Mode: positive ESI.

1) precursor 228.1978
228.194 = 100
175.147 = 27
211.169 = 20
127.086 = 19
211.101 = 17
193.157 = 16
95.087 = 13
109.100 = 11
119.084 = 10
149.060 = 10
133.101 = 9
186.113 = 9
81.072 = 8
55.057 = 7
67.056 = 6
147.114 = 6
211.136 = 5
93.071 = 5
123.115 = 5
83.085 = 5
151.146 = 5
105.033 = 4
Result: Ion formula probably C13H26NO2+. It comes off at 0.1 min.

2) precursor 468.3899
468.390 = 100 = C24H54NO7+ precursor
283.175 = 47 = C12H27O7+
451.362 = 16 = C24H51O7+ loss of NH3
133.085 = 9
177.111 = 6
89.060 = 5
433.322 = 2
239.149 = 2
195.122 = 2
433.414 = 2
415.320 = 1
Result: [M+NH4]+ of C24H50O7; a weak lead is Hexaethylene glycol monododecyl ether, CCCCCCCCCCCCOCCOCCOCCOCCOCCOCCO or something close to it. Class: Organooxygen compounds. Confidence 0.51. It comes off at 0.2 min.
Ranked candidates for C24H50O7 [M+NH4]+: Hexaethylene glycol monododecyl ether, CCCCCCCCCCCCOCCOCCOCCOCCOCCOCCO, p=0.27 | CCCCCCCCCCC(C)OCCOCCOCCOCCOCCOCCO (in silico), p=0.04 | CCCCCCCC(CCCC)OCCOCCOCCOCCOCCOCCO, p=0.03 | none of these, p=0.66

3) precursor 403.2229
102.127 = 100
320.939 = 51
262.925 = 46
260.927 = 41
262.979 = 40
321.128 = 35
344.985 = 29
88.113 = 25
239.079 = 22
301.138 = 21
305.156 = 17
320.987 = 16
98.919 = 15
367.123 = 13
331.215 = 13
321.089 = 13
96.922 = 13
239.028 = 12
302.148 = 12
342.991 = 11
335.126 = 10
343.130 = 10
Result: By mass alone: 102.127 C6H16N+, 88.113 C5H14N+. It comes off at 0.4 min.

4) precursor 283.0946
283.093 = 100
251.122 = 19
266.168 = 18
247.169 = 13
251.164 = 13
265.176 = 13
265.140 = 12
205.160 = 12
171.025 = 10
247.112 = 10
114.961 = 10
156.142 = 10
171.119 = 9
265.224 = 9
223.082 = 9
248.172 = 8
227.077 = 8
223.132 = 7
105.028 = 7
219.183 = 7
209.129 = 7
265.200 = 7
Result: Unknown. It comes off at 0.4 min.

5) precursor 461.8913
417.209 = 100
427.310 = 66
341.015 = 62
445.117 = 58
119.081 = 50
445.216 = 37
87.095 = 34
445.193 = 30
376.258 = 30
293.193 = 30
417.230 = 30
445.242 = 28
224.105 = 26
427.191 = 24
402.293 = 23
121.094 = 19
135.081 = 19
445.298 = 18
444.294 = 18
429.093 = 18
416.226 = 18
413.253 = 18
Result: By mass alone: 135.081 C9H11O+. It comes off at 0.6 min.

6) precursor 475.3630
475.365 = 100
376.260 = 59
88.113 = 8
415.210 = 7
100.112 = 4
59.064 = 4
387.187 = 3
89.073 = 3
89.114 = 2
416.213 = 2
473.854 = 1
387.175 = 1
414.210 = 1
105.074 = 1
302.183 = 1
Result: By mass alone: 100.112 C6H14N+, 88.113 C5H14N+. It comes off at 0.6 min.

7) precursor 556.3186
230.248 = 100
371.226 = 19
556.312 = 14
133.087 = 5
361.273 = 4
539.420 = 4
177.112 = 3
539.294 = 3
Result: Tentative formulas, best first: C34H42N3O4+ (score 0.20, explains 89%). It comes off at 0.8 min.

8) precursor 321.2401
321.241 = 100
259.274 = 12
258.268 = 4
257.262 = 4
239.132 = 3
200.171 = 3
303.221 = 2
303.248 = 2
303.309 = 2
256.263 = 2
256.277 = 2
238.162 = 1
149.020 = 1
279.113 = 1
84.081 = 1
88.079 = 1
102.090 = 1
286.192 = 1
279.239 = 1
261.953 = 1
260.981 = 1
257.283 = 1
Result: By mass alone: 84.081 C5H10N+. It comes off at 0.9 min.

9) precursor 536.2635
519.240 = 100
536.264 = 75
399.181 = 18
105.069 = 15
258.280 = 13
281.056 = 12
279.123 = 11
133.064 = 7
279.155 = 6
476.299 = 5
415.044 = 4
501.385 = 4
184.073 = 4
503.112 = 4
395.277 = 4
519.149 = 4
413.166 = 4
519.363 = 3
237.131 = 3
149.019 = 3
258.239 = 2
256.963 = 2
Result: By mass alone: 105.069 C8H9+. Tentative formulas, best first: C23H42N3O9S+ (score 0.28, explains 79%); C26H43NNaO7S+ (score 0.13, explains 77%). It comes off at 1.2 min.

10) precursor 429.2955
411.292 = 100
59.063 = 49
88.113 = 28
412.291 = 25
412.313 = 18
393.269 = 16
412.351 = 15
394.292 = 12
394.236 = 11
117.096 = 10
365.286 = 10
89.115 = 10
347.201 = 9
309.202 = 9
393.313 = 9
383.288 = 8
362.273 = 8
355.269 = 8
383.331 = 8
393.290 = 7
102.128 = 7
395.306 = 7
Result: By mass alone: 102.128 C6H16N+, 88.113 C5H14N+. It comes off at 1.3 min.

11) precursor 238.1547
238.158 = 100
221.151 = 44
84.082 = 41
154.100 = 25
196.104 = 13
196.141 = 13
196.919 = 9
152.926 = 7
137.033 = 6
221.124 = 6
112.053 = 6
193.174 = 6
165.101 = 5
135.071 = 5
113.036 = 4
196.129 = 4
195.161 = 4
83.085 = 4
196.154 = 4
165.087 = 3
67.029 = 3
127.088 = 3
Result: By mass alone: 84.082 C5H10N+, 83.085 C6H11+, 67.029 C3H3N2+. Possible markers: 84.082 (lysine or pipecolate immonium). It comes off at 1.4 min.

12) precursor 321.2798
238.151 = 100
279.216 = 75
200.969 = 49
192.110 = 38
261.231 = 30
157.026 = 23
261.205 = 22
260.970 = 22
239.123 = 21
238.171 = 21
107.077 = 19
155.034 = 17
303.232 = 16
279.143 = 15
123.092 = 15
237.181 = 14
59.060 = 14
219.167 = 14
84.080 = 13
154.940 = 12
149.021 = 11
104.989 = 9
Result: By mass alone: 84.080 C5H10N+, 59.060 C2H7N2+. It comes off at 1.4 min.

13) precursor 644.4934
644.494 = 100 = C32H70NO11+ precursor
627.470 = 11 = C32H67O11+ loss of NH3
459.285 = 6
133.085 = 2 = C6H13O3+
177.110 = 1
184.074 = 1 = C9H12O4+•
89.059 = 1 = C4H9O2+
257.252 = 1
609.447 = 1
265.170 = 1
366.145 = 1
301.277 = 1
365.132 = 1
221.136 = 1
583.442 = 1 = C30H63O10+ loss of C2H7NO
503.337 = 1
Result: [M+NH4]+ of C32H66O11; a weak lead is CCCCCCCCCCCCOCCOCCOCCOCCOCCOCCOCCOCCOCCOCCO or something close to it. Class: Organooxygen compounds. Confidence 0.53. It comes off at 1.5 min.
Ranked candidates for C32H66O11 [M+NH4]+: CCCCCCCCCCCCOCCOCCOCCOCCOCCOCCOCCOCCOCCOCCO, p=0.53 | none of these, p=0.47

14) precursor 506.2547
489.228 = 100 = C30H33O6+ loss of NH3
506.257 = 25 = C30H36NO6+ precursor
105.070 = 16 = C8H9+
249.111 = 12 = C14H17O4+
369.170 = 11 = C22H25O5+
365.276 = 7
119.051 = 4
383.142 = 2
293.100 = 2
392.342 = 2
365.255 = 2
Result: Ion formula probably C30H36NO6+. Confidence 0.57. It comes off at 1.5 min.

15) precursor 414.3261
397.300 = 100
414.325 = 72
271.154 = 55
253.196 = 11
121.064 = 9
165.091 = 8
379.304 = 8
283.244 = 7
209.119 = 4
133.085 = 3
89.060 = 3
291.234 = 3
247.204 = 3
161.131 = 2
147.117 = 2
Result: The ion is C23H44NO5+. It comes off at 1.5 min.

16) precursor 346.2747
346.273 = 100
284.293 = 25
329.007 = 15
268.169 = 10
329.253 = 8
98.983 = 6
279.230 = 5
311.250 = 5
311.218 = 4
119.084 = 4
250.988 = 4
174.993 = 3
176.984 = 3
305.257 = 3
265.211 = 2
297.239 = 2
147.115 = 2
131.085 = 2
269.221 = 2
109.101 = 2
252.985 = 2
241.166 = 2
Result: Ion formula probably C22H36NO2+. It comes off at 1.6 min.

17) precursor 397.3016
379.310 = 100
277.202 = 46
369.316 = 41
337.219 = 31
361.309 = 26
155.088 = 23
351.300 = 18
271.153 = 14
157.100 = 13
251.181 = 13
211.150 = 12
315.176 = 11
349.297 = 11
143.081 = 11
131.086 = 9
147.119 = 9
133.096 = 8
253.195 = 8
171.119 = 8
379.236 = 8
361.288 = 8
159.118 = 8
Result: Mass differences fit CH4S to 349.297. By mass alone: 159.118 C12H15+, 133.096 C5H13N2O2+, 131.086 C10H11+. It comes off at 1.6 min.

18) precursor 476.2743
476.277 = 100 = C21H44NNaO7P+ precursor
433.231 = 52 = C19H39NaO7P+ loss of C2H5N
441.322 = 18
313.272 = 15 = C19H37O3+
415.218 = 15
459.284 = 9
375.180 = 6
435.283 = 6
364.172 = 4
381.308 = 4
359.270 = 4
395.287 = 3
363.179 = 3
413.300 = 2
399.326 = 2
89.063 = 2
195.001 = 2 = C3H9NaO6P+
313.250 = 2
213.120 = 2
281.052 = 2
420.253 = 2
369.131 = 2
Result: Tentatively the lipid LPE 16:0 (C21H44NO7P, [M+Na]+). A better scan would help confirm this. Confidence 0.55. It comes off at 1.6 min.

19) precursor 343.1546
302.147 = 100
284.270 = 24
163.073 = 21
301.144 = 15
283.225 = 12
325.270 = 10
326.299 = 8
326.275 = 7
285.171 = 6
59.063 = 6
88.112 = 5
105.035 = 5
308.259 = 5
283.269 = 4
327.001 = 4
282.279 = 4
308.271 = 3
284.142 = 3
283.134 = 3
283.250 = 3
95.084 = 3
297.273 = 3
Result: Mass differences fit C2H2O to 301.144. By mass alone: 88.112 C5H14N+. It comes off at 1.7 min.

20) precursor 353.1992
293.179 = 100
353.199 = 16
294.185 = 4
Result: Mass differences fit C2H4O2 to 293.179. Tentative formulas, best first: C16H33O6S+ (score 0.11, explains 71%). It comes off at 1.7 min.

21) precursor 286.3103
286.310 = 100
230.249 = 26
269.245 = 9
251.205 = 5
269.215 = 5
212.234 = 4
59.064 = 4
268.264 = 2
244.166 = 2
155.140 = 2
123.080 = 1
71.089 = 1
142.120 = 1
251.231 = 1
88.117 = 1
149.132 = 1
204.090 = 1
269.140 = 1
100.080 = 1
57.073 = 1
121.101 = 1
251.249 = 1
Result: The ion is C18H40NO+. A better scan would help confirm this. It comes off at 1.7 min.

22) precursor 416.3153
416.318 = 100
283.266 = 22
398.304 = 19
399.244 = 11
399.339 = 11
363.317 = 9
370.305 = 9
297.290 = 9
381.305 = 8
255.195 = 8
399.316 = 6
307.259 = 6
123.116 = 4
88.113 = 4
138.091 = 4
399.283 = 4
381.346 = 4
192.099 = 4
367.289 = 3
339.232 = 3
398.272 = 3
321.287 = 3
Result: Ion formula probably C26H42NO3+. It comes off at 1.8 min.

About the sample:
Species: Mus musculus
Study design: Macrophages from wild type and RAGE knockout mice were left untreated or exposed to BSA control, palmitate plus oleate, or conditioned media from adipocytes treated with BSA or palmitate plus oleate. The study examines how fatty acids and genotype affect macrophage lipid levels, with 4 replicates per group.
This injection: treatment: adipocyte conditioned medium, BSA; material: macrophages; method: QTOF positive mode; genotype: wild type
Title: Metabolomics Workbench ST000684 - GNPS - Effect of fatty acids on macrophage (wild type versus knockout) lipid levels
